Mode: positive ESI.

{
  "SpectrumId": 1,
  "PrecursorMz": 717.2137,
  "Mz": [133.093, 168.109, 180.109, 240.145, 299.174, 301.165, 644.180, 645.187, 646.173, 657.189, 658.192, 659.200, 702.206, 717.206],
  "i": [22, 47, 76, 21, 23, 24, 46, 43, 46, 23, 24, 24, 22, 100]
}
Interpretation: Losses from the precursor: C2H4O2 to 657.189. Eluted at 442 s.

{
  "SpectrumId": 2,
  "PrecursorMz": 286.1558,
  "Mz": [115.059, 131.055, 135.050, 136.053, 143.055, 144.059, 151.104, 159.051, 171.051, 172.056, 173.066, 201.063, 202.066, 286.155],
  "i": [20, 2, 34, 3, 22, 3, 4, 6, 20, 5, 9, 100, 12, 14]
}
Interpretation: C16H20N3O2+; most likely C16H19N3O2 as [M+H]+. No structure assigned. Some main peaks are unassigned, so the spectrum may be mixed. Eluted at 456 s.

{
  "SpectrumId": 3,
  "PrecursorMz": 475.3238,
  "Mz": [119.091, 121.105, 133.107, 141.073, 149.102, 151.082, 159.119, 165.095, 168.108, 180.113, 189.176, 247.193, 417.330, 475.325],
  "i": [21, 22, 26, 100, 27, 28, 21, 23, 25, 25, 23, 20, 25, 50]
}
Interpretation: No annotation. Eluted at 461 s.

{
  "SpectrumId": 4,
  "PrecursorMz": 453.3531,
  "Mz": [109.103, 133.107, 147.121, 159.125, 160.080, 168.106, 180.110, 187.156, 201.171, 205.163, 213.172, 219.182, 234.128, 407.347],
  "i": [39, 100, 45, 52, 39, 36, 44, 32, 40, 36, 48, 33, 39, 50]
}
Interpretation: Losses from the precursor: CH2O2 to 407.347. Small ions: 109.103 C8H13+. Eluted at 466 s.

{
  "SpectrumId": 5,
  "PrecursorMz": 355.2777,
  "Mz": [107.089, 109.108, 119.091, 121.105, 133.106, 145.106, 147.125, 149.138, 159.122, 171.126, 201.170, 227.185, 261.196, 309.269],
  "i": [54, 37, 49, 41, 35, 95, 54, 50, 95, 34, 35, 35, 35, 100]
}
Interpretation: Small ions: 147.125 C5H15N4O+. Eluted at 472 s.

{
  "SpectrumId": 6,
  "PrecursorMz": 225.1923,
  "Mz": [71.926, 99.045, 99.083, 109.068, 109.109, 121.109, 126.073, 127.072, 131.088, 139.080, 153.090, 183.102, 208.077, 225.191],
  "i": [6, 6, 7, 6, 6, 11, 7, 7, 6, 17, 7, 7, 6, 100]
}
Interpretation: No annotation. Eluted at 475 s.

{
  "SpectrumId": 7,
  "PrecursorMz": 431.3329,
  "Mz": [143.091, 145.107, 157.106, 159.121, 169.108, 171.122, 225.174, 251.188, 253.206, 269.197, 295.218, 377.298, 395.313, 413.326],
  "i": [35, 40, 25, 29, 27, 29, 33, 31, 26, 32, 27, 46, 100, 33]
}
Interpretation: Losses from the precursor: H2O to 413.326, 2 H2O to 395.313. Eluted at 482 s.

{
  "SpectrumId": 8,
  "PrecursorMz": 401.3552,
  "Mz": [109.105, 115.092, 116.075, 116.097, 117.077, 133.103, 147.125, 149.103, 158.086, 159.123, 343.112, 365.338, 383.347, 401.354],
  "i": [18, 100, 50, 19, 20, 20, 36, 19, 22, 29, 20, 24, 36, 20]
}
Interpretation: Losses from the precursor: H2O to 383.347. Small ions: 147.125 C5H15N4O+. Eluted at 486 s.

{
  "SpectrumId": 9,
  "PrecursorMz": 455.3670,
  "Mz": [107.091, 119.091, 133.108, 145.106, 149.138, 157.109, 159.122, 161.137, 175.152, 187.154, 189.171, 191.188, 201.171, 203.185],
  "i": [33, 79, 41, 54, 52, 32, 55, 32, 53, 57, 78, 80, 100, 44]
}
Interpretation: Small ions: 149.138 C5H17N4O+. Eluted at 490 s.

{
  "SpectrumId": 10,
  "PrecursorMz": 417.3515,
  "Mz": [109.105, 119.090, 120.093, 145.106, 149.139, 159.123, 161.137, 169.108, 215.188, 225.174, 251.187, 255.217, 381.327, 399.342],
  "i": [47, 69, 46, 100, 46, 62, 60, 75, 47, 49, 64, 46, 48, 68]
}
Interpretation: Losses from the precursor: H2O to 399.342. Small ions: 149.139 C5H17N4O+. Eluted at 493 s.

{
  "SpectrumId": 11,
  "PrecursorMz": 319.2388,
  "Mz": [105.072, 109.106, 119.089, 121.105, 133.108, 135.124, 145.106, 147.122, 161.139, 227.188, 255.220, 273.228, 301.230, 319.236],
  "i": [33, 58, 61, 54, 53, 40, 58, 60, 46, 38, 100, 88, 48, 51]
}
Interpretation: Losses from the precursor: H2O to 301.230. Eluted at 494 s.

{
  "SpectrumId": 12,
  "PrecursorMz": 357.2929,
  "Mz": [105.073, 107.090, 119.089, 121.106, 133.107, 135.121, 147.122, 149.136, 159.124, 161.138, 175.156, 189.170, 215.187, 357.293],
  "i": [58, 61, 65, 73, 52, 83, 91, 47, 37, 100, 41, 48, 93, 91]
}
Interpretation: No annotation. Eluted at 496 s.

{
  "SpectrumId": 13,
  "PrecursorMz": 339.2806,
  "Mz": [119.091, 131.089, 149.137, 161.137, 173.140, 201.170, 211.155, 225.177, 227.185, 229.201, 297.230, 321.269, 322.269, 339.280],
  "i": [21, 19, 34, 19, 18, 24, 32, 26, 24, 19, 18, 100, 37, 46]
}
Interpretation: Losses from the precursor: H2O to 321.269. Eluted at 504 s.

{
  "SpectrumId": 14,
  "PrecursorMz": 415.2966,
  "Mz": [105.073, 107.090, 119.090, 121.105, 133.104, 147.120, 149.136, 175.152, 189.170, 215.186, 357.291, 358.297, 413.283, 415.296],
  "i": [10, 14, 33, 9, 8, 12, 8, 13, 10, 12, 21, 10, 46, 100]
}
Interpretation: Unknown. Eluted at 505 s.

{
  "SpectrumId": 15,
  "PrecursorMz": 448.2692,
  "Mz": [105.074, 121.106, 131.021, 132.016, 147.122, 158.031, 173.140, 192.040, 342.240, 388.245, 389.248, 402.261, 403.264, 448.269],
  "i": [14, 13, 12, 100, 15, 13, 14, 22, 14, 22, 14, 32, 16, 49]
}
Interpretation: Losses from the precursor: CH2O2 to 402.261. Eluted at 507 s.

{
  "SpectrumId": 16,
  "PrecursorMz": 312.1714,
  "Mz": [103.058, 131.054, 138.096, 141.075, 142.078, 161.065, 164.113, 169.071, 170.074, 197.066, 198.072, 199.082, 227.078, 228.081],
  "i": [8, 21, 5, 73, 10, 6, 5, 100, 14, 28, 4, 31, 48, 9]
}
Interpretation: Best ion formula, uncertain: C18H22N3O2+. Some main peaks are unassigned, so the spectrum may be mixed. Eluted at 507 s.

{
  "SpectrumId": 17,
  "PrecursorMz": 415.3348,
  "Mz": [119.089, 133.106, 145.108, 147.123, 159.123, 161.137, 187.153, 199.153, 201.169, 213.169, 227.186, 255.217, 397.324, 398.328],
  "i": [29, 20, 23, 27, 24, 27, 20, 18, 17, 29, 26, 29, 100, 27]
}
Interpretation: Losses from the precursor: H2O to 397.324. Eluted at 515 s.

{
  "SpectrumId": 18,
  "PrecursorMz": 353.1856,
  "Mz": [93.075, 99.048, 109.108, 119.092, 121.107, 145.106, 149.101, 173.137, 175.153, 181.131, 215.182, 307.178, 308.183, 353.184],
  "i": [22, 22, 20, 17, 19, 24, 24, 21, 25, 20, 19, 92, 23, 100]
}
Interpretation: Best ion formula, uncertain: C21H25N2O3+. Some main peaks are unassigned, so the spectrum may be mixed. Eluted at 518 s.

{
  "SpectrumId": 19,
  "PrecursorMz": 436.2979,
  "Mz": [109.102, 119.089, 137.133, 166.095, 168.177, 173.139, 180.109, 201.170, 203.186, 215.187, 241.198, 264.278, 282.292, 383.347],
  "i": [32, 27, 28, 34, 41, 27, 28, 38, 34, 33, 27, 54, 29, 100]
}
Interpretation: Small ions: 137.133 C10H17+. Eluted at 526 s.

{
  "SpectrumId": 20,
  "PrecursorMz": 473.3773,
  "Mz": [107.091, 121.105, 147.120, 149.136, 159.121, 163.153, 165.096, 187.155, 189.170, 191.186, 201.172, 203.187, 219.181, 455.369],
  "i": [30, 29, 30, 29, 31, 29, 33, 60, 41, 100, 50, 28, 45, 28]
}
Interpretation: Losses from the precursor: H2O to 455.369. Eluted at 530 s.

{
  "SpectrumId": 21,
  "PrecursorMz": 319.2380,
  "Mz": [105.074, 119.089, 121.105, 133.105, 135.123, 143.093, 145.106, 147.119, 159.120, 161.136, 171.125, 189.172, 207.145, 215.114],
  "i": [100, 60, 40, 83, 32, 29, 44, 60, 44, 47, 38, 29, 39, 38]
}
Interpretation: Not annotated. Eluted at 548 s.

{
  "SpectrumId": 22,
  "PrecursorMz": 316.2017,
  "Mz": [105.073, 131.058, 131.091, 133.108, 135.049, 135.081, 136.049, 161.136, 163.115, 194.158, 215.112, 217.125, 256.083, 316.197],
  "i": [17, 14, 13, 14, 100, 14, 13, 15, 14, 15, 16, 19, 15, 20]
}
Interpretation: Tentative formulas, best first: C15H30N3O2S+ 0.24. Eluted at 554 s.

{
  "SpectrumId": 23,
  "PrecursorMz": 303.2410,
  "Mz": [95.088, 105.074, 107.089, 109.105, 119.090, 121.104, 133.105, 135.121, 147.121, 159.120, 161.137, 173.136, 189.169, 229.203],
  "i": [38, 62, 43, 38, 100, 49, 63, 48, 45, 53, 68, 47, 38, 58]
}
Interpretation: Unassigned. Eluted at 555 s.

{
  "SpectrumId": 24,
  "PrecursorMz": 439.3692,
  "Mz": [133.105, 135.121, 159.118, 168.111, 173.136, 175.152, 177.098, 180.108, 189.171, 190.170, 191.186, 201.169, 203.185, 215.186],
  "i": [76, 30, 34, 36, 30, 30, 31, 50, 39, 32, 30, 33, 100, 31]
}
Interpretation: Unassigned. Eluted at 556 s.

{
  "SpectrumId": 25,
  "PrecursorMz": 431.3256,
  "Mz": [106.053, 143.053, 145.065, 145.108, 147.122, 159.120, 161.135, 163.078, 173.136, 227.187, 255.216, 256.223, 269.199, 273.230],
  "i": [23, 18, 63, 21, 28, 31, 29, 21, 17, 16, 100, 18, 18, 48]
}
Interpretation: No confident match or formula. Eluted at 559 s.

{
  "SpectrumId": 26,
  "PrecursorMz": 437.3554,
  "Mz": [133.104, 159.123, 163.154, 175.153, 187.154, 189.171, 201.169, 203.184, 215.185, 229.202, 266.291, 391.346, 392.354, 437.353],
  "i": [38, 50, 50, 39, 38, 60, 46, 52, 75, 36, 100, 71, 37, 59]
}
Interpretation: Small ions: 163.154 C6H19N4O+. Eluted at 563 s.

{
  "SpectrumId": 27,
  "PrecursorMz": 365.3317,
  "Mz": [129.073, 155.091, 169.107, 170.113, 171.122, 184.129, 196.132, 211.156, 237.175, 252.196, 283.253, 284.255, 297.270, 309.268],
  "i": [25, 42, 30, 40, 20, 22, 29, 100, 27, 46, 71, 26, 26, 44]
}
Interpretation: Losses from the precursor: C4H8 to 309.268, C5H8 to 297.270. Eluted at 566 s.

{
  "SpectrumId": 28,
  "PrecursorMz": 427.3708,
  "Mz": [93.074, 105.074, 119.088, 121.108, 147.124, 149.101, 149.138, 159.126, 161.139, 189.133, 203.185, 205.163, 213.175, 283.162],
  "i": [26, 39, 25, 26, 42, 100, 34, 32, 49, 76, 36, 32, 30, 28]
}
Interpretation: Small ions: 161.139 C6H17N4O+, 149.138 C5H17N4O+, 147.124 C5H15N4O+. Eluted at 566 s.

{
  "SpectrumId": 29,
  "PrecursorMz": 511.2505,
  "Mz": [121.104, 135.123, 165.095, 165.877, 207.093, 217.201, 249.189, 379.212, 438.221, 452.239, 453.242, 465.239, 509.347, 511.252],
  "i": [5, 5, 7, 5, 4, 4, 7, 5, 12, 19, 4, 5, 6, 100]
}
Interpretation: Losses from the precursor: C5H8O4 to 379.212. Eluted at 571 s.

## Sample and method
Species: Homo sapiens
MS platform: maXis
Study design: MS/MS data were collected from human stool samples in a time course study.
Method: maXis instrument, MS/MS
Material: stool
Data set: Human Stool Study from Human Stool
Repository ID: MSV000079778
